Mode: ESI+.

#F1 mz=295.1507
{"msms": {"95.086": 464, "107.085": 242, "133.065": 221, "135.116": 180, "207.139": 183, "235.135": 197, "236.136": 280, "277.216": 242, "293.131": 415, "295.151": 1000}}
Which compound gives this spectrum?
Best ion formula, uncertain: C14H24NaO5+. A better scan would help confirm this. Eluted at 3.0 min.

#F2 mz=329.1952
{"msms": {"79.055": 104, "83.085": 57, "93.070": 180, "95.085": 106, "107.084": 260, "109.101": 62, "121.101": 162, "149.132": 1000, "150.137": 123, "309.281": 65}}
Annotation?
Likely formula C17H28O6 ([M+H]+, ion C17H29O6+). Eluted at 3.5 min.
Annotated peaks: 149.132: C11H17+; 121.101: C9H13+; 109.101: C8H13+; 107.084: C8H11+; 95.085: C7H11+; 93.070: C7H9+; 83.085: C6H11+; 79.055: C6H7+

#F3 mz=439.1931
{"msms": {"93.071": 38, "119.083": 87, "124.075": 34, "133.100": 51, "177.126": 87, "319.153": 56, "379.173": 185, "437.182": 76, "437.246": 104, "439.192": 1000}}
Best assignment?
Best ion formula, uncertain: C20H32NaO9+. Eluted at 3.1 min.

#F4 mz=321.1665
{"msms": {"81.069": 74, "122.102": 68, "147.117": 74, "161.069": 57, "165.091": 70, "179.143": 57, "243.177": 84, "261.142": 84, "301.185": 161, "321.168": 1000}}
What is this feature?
Best ion formula, uncertain: C16H26NaO5+. A better scan would help confirm this. Eluted at 3.3 min.

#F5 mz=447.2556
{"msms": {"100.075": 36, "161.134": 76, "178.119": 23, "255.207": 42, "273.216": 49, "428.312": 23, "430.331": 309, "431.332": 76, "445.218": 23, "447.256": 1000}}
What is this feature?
Best ion formula, uncertain: C20H40NaO9+. Another ion of the same compound would help confirm this. Eluted at 2.9 min.

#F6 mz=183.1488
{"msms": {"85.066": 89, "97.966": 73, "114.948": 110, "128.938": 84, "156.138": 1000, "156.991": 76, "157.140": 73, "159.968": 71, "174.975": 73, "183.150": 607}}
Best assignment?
Likely formula C10H18N2O ([M+H]+, ion C10H19N2O+). A better scan would help confirm this. Eluted at 3.0 min.
Annotated peaks: 183.150: precursor; 156.138: C9H18NO+ loss of HCN

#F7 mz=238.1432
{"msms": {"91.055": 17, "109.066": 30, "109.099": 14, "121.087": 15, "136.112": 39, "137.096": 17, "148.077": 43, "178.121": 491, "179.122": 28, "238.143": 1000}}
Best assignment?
Likely formula C13H19NO3 ([M+H]+, ion C13H20NO3+). Eluted at 3.2 min.
Annotated peaks: 238.143: precursor; 178.121: C11H16NO+ loss of C2H4O2; 136.112: C9H14N+

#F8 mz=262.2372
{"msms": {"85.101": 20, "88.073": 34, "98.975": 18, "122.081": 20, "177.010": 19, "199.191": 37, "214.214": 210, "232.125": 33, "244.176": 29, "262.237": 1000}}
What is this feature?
Best ion formula, uncertain: C14H32NO3+. A better scan would help confirm this. Eluted at 3.2 min.

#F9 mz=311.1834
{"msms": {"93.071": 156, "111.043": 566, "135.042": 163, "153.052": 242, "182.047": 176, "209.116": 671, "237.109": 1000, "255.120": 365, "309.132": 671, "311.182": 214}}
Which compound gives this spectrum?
Best ion formula, uncertain: C17H27O5+. A better scan would help confirm this. Much of the strong signal is not assigned to this ion. Eluted at 3.4 min.

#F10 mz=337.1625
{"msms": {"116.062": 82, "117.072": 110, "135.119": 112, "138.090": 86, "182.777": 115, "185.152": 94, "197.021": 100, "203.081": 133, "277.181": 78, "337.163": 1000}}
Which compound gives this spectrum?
Best ion formula, uncertain: C16H26NaO6+. A better scan would help confirm this. Eluted at 3.5 min.

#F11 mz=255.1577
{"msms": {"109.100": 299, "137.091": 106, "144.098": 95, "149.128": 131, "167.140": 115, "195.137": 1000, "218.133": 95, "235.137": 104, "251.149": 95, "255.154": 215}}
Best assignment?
Best ion formula, uncertain: C12H24NaO4+. Eluted at 3.2 min.
Annotated peaks: 255.154: precursor; 195.137: C12H19O2+ loss of H5NaO2; 167.140: C9H20NaO+ loss of C3H4O3; 109.100: C8H13+

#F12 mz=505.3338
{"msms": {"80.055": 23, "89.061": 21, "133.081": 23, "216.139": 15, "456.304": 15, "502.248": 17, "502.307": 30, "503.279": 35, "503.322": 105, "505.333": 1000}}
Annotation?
Best ion formula, uncertain: C34H41N4+. A better scan would help confirm this. Eluted at 2.9 min.

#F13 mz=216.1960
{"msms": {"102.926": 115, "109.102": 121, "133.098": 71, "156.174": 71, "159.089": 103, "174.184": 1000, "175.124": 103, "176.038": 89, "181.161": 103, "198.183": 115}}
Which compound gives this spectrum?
Mass differences fit C2H2O to 174.184. Ranked ion formulas (unconfirmed): C12H26NO2+ (score 0.75, explains 37%). Under C12H26NO2+: fragments: 174.184 C10H24NO+, 156.174 C10H22N+. Eluted at 3.2 min.

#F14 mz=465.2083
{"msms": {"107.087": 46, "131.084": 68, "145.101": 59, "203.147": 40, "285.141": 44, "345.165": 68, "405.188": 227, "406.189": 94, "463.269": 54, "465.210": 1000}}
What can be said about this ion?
Best ion formula, uncertain: C22H34NaO9+. Eluted at 3.2 min.
Annotated peaks: 465.210: precursor; 405.188: C20H30NaO7+ loss of C2H4O2; 345.165: C18H26NaO5+; 145.101: C11H13+; 131.084: C10H11+

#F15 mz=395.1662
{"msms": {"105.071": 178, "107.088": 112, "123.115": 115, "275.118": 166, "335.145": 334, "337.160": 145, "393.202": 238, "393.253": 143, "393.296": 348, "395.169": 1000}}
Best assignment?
Best ion formula, uncertain: C18H28NaO8+. A better scan would help confirm this. Eluted at 3.2 min.

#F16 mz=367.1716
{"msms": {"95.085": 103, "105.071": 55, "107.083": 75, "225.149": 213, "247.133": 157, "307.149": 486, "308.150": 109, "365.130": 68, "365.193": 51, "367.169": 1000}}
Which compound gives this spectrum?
Mass differences fit C2H4O2 to 307.149. Small ions: 95.085 C7H11+. Eluted at 3.0 min.

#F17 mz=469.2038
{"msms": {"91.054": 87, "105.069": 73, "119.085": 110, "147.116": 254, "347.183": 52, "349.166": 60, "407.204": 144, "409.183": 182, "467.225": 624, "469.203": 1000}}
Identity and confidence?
Likely formula C21H34O10 ([M+Na]+, ion C21H34NaO10+). Another ion of the same compound would help confirm this. Eluted at 3.2 min.
Annotated peaks: 469.203: precursor; 409.183: C19H30NaO8+ loss of C2H4O2; 407.204: C20H32NaO7+ loss of CH2O3; 349.166: C19H25O6+; 147.116: C11H15+; 119.085: C9H11+; 105.069: C8H9+; 91.054: C7H7+

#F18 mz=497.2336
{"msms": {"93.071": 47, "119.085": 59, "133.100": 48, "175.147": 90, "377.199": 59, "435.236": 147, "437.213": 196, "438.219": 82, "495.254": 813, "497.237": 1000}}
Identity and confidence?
Best ion formula, uncertain: C23H38NaO10+. Eluted at 3.6 min.

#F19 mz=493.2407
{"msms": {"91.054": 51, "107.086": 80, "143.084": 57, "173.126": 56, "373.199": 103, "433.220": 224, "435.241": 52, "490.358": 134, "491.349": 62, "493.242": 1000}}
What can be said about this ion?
Best ion formula, uncertain: C24H38NaO9+. Eluted at 3.5 min.

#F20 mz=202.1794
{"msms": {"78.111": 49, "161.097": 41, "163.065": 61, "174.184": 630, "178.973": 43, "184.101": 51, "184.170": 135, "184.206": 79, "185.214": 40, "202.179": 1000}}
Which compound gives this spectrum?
Best ion formula, uncertain: C11H24NO2+. Eluted at 3.2 min.

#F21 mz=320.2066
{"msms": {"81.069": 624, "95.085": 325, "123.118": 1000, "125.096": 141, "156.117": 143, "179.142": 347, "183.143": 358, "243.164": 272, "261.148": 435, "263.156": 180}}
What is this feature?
Best ion formula, uncertain: C15H30NO6+. A better scan would help confirm this. Eluted at 3.4 min.

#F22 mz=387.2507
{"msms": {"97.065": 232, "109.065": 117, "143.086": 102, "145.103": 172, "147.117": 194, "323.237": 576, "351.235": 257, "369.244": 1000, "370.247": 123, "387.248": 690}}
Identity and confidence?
Ranked ion formulas (unconfirmed): C24H35O4+ (score 0.80, explains 59%). Under C24H35O4+: fragments: 369.244 C24H33O3+, 323.237 C23H31O+, 147.117 C11H15+, 143.086 C11H11+, 109.065 C7H9O+, 97.065 C6H9O+. Eluted at 3.4 min.

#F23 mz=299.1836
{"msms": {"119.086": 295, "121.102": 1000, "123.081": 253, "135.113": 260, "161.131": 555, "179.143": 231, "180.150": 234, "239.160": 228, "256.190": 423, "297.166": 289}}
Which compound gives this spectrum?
Best ion formula, uncertain: C16H27O5+. A better scan would help confirm this. Much of the strong signal is not assigned to this ion. Eluted at 3.2 min.

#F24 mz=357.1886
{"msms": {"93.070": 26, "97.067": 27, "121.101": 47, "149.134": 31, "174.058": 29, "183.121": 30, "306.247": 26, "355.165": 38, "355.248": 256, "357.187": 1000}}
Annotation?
Small ions: 121.101 C9H13+, 93.070 C7H9+. Eluted at 3.4 min.

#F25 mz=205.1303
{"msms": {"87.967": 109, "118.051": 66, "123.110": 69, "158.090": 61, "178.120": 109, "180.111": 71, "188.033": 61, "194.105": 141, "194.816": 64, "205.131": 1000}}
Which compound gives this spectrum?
Best ion formula, uncertain: C10H18N2NaO+. A better scan would help confirm this. Eluted at 3.0 min.

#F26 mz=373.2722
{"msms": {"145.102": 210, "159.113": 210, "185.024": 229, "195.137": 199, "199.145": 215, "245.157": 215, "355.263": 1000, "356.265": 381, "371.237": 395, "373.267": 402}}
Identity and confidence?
Best ion formula, uncertain: C24H37O3+. Much of the strong signal is not assigned to this ion. Eluted at 3.3 min.

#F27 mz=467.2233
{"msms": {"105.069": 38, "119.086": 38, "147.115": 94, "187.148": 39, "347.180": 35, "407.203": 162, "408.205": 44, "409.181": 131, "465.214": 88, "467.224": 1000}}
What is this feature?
Likely formula C22H36O9 ([M+Na]+, ion C22H36NaO9+). A better scan would help confirm this. Eluted at 3.3 min.
Annotated peaks: 467.224: precursor; 409.181: C19H30NaO8+ loss of C3H6O; 407.203: C20H32NaO7+ loss of C2H4O2; 347.180: C18H28NaO5+; 187.148: C14H19+; 119.086: C9H11+; 105.069: C8H9+

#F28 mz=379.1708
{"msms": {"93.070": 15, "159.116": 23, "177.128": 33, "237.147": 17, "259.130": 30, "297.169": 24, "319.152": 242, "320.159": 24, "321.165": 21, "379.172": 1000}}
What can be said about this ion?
Likely formula C18H28O7 ([M+Na]+, ion C18H28NaO7+). A better scan would help confirm this. Eluted at 3.1 min.
Annotated peaks: 379.172: precursor; 321.165: C16H26NaO5+ loss of C2H2O2; 319.152: C16H24NaO5+ loss of C2H4O2; 297.169: C16H25O5+ loss of C2H3NaO2; 259.130: C14H20NaO3+; 237.147: C14H21O3+; 159.116: C12H15+; 93.070: C7H9+

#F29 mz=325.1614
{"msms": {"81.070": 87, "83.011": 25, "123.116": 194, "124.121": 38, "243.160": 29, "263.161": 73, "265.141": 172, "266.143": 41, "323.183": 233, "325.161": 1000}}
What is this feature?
Likely formula C15H26O6 ([M+Na]+, ion C15H26NaO6+). Eluted at 3.4 min.
Ranked candidates for C15H26O6 [M+Na]+: 8% 2,2-bis(acetyloxymethyl)heptyl acetate, CCCCCC(COC(C)=O)(COC(C)=O)COC(C)=O; 8% (3,6-diacetyloxy-2,4-dimethylheptyl) acetate, CC(=O)OCC(C)C(OC(C)=O)C(C)CC(C)OC(C)=O; 84% none of these
Annotated peaks: 325.161: precursor; 265.141: C13H22NaO4+ loss of C2H4O2; 263.161: C14H24NaO3+ loss of CH2O3; 123.116: C9H15+; 81.070: C6H9+

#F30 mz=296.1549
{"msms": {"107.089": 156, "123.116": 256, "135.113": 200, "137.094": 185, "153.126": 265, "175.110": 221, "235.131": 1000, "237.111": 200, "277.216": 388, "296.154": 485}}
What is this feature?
Unassigned. Eluted at 3.0 min.

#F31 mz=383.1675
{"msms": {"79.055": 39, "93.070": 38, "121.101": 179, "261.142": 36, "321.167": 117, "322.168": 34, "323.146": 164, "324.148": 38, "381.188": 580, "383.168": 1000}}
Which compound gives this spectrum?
Likely formula C17H28O8 ([M+Na]+, ion C17H28NaO8+). Eluted at 3.1 min.

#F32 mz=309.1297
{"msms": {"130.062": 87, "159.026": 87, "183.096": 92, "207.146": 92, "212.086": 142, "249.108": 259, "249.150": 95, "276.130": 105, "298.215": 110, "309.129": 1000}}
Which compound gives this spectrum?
Best ion formula, uncertain: C14H22NaO6+. A better scan would help confirm this. Eluted at 3.1 min.

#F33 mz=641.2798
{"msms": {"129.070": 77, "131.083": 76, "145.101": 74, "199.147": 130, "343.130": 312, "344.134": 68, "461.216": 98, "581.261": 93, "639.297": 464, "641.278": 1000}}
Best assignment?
Mass differences fit C6H12O6 to 461.216. Small ions: 145.101 C11H13+, 129.070 C10H9+. Eluted at 3.5 min.

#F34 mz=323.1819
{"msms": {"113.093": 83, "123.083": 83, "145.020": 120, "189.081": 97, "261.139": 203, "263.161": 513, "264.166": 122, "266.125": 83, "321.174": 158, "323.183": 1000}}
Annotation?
Best ion formula, uncertain: C16H28NaO5+. A better scan would help confirm this. Eluted at 3.5 min.

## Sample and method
Sample origin: Homo sapiens
Instrument: maXis
Extract: 90% ethanol
Material: feces (swab extract)
Dataset: AMG 500 09202016
Keywords: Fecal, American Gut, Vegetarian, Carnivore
